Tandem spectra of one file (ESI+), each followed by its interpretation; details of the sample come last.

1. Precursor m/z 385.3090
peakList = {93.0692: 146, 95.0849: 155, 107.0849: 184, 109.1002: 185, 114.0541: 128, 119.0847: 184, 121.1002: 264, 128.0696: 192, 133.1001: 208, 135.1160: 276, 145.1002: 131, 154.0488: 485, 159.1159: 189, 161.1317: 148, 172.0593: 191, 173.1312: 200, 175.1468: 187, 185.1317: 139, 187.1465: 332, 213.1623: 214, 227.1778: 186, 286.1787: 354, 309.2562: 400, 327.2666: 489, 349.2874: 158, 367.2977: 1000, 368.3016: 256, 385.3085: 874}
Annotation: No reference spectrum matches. No formula scored well. Precursor loses H2O to 367.2977, 2 H2O to 349.2874. Low-mass fragments fit 161.1317 C12H17+, 159.1159 C12H15+, 145.1002 C11H13+, 135.1160 C10H15+, 121.1002 C9H13+, 119.0847 C9H11+, 114.0541 C5H8NO2+, 107.0849 C8H11+, 95.0849 C7H11+, 93.0692 C7H9+. Elutes at 768 s.

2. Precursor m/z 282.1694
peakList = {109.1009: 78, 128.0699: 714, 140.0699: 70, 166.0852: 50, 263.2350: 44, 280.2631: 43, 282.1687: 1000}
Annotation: Tentative composition C15H24NO4+. Elutes at 772 s.
Candidates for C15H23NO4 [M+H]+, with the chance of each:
CC1CC(=O)N(CC2(C(=O)O)CCCCCC2)C(=O)C1, p=0.12
CC12CCC(C(=O)NCC3CCCO3)(OC1=O)C2(C)C, p=0.04
CC1CCC(CN2C(=O)CC(C)CC2=O)(C(=O)O)CC1, p=0.04
not listed, p=0.80
Fragment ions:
109.1009: C8H13+
128.0699: C6H10NO2+
140.0699: C7H10NO2+
282.1687: C15H24NO4+ precursor

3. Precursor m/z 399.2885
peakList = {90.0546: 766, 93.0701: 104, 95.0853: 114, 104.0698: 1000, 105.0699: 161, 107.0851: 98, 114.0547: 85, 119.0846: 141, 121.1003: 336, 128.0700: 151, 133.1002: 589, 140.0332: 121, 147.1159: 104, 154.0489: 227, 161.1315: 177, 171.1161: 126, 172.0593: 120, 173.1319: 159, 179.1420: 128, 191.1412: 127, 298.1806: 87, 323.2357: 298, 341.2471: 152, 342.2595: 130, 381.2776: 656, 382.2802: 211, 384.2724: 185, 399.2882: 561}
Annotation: Tentative composition C26H39O3+. Elutes at 782 s.
Fragment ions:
93.0701: C7H9+
95.0853: C7H11+
105.0699: C8H9+
107.0851: C8H11+
119.0846: C9H11+
121.1003: C9H13+
133.1002: C10H13+
147.1159: C11H15+
161.1315: C12H17+
171.1161: C13H15+
173.1319: C13H17+
179.1420: C12H19O+
323.2357: C23H31O+ loss of C3H8O2
341.2471: C23H33O2+ loss of C3H6O
381.2776: C26H37O2+ loss of H2O
399.2882: C26H39O3+ precursor

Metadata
Sample origin: Melophlus (sponge)
Preparation in this study: Freeze-dried sponge tissue extracted in dichloromethane-methanol 1:1, resuspended in methanol; C18 reversed-phase UPLC, Bruker ImpactII Qq-TOF, positive ESI, data-dependent MS/MS.
Setting: Guam
Method: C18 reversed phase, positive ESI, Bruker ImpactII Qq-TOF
Extract: dichloromethane-methanol (1:1)
Material: frozen sponge tissue
Dataset: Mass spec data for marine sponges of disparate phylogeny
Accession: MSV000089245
